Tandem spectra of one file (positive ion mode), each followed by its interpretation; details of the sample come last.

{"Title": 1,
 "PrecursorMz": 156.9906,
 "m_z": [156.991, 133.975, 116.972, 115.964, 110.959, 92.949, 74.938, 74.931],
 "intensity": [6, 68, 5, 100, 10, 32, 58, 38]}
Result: Likely inorganic or metal-containing ion. Estimated probability 0.80. Retention time: 944 s.

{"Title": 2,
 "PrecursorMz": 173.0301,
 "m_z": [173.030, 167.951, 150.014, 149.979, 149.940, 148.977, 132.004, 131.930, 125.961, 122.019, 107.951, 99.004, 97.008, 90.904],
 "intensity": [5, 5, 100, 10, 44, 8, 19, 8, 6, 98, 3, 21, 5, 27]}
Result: Likely inorganic or metal-containing ion. Estimated probability 0.80. Retention time: 944 s.

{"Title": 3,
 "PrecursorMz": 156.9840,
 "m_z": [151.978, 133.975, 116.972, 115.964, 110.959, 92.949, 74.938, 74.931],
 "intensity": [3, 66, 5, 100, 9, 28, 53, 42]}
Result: Likely inorganic or metal-containing ion. Estimated probability 0.80. Retention time: 946 s.

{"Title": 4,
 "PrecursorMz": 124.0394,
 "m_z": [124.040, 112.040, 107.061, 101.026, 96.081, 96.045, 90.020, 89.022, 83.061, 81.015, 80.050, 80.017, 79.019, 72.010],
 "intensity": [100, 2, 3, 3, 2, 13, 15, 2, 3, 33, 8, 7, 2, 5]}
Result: C6H6NO2+; most likely C6H5NO2 as [M+H]+. No structure assigned. Retention time: 947 s.

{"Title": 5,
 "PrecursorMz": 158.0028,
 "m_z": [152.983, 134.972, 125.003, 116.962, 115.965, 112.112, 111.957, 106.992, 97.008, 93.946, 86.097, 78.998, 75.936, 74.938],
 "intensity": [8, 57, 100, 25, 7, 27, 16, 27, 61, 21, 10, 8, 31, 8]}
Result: Formula: undetermined. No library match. Retention time: 947 s.

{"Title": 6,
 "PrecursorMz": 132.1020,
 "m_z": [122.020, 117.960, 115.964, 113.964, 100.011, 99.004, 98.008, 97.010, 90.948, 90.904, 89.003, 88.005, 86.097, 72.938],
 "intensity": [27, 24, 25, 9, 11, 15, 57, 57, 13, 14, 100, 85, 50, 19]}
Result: C6H14NO2+; most likely C6H13NO2 as [M+H]+. No structure assigned. Much of the strong signal is not assigned to this ion. Retention time: 947 s.

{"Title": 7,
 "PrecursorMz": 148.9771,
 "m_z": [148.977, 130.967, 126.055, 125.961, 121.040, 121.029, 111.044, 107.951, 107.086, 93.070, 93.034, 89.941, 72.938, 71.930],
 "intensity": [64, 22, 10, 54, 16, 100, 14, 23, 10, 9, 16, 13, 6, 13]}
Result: Probably not a sample metabolite as such: iron adduct ion, FeC2H7NO3+. Estimated probability 0.97. Retention time: 948 s.

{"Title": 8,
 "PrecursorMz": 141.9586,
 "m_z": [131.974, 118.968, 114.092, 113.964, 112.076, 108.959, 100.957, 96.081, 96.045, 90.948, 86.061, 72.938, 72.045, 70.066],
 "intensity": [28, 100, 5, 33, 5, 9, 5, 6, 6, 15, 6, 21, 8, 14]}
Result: Probably not a sample metabolite as such: chromium adduct ion, CrC2H4NO3+. Estimated probability 0.67. Retention time: 949 s.

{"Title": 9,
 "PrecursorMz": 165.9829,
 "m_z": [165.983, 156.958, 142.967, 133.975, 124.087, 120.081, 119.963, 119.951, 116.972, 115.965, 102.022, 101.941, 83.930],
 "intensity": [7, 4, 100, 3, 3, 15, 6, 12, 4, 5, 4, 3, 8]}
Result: Likely inorganic or metal-containing ion. Estimated probability 0.80. Retention time: 950 s.

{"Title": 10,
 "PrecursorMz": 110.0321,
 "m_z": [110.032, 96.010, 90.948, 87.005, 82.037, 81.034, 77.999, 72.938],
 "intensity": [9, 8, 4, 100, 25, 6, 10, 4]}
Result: Mass differences fit CO to 82.037. Formula: undetermined. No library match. Retention time: 950 s.

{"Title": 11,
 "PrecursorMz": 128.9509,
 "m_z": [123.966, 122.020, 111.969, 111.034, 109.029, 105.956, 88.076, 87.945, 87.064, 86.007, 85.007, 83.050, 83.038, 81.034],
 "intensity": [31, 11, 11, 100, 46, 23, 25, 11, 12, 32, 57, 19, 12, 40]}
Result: Formula: undetermined. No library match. Retention time: 951 s.

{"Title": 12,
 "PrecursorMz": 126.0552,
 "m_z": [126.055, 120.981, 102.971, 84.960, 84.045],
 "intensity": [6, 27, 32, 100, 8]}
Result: The ion is C6H8NO2+. Much of the strong signal is not assigned to this ion. Retention time: 951 s.

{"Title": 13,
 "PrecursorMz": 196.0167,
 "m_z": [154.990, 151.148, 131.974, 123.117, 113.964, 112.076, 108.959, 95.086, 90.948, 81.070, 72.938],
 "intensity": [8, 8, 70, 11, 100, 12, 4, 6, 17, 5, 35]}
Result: Likely inorganic or metal-containing ion. Estimated probability 0.80. Retention time: 952 s.

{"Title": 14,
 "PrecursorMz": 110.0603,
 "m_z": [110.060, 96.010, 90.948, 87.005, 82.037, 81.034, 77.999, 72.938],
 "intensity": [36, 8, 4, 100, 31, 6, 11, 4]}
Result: Ion formula probably C6H8NO+. Much of the strong signal is not assigned to this ion. Retention time: 952 s.

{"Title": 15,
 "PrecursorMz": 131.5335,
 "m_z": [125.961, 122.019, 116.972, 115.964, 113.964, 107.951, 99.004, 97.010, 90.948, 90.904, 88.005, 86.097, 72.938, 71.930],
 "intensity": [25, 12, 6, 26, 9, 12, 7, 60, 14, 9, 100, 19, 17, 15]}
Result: Likely inorganic or metal-containing ion. A better scan would help confirm this. Estimated probability 0.78. Retention time: 953 s.

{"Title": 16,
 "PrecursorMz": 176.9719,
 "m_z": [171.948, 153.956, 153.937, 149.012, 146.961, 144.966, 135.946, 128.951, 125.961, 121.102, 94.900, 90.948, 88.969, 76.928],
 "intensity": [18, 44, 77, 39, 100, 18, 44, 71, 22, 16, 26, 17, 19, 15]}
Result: Likely inorganic or metal-containing ion. Estimated probability 0.80. Retention time: 954 s.

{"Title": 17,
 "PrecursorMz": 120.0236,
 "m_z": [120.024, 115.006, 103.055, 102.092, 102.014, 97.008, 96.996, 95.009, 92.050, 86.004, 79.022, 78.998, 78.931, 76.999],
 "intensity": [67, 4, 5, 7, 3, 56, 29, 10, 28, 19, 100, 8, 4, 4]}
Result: Formula: undetermined. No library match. Retention time: 954 s.

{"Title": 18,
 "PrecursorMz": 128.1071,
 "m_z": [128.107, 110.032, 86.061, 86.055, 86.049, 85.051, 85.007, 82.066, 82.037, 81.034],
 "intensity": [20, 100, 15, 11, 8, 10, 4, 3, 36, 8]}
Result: Ion formula probably C7H14NO+. Retention time: 955 s.

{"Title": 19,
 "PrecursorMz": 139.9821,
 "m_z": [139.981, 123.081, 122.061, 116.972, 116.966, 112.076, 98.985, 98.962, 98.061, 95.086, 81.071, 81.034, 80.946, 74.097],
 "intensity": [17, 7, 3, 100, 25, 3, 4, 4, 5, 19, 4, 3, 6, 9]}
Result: Likely inorganic or metal-containing ion. A better scan would help confirm this. Estimated probability 0.78. Retention time: 956 s.

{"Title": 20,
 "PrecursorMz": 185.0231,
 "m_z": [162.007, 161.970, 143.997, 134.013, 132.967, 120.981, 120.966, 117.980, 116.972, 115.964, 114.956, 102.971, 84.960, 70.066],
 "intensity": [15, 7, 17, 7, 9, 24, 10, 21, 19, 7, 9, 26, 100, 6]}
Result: Likely inorganic or metal-containing ion. Estimated probability 0.80. Retention time: 956 s.

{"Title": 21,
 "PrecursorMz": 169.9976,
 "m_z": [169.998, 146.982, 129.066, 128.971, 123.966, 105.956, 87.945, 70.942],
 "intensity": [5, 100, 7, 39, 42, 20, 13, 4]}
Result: Likely inorganic or metal-containing ion. Estimated probability 0.80. Retention time: 957 s.

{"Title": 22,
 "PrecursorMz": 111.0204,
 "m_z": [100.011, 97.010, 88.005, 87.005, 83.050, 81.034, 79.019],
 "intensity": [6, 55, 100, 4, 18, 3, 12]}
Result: Formula: undetermined. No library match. Retention time: 957 s.

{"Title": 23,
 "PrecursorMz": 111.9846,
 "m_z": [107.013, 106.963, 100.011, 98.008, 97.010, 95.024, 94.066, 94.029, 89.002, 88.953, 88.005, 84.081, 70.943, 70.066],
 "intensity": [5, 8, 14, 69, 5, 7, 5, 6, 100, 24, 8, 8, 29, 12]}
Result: Formula: undetermined. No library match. Retention time: 958 s.

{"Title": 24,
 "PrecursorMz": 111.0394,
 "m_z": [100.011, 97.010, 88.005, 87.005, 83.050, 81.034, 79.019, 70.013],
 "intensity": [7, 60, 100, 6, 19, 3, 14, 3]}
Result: Formula: undetermined. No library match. Retention time: 958 s.

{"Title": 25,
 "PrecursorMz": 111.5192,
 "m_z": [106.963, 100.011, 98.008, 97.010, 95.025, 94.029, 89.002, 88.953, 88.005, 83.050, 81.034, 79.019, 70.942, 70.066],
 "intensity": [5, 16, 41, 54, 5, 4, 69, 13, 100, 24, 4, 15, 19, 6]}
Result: Formula: undetermined. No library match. Retention time: 958 s.

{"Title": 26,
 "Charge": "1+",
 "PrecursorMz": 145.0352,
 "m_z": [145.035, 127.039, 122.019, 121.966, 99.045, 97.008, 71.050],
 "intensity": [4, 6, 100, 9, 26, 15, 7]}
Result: Formula: undetermined. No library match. Retention time: 959 s.

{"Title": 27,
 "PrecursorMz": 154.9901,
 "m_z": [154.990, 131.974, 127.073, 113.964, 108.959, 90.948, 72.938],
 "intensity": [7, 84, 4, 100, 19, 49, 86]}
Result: Likely inorganic or metal-containing ion. Estimated probability 0.80. Retention time: 960 s.

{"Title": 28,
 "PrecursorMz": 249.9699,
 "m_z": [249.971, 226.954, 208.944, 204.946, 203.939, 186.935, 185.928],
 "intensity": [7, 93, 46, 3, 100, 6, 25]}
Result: Likely inorganic or metal-containing ion. Estimated probability 0.80. Retention time: 960 s.

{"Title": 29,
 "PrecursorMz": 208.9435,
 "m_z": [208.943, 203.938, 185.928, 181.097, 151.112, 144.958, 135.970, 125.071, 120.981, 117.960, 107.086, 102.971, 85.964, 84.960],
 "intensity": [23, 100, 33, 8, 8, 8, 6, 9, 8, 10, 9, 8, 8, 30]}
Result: Likely inorganic or metal-containing ion. Estimated probability 0.80. Retention time: 961 s.

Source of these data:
Organism listed for the study: Streptomyces
Mass spectrometer: Q Exactive
Extract: methanol
Project: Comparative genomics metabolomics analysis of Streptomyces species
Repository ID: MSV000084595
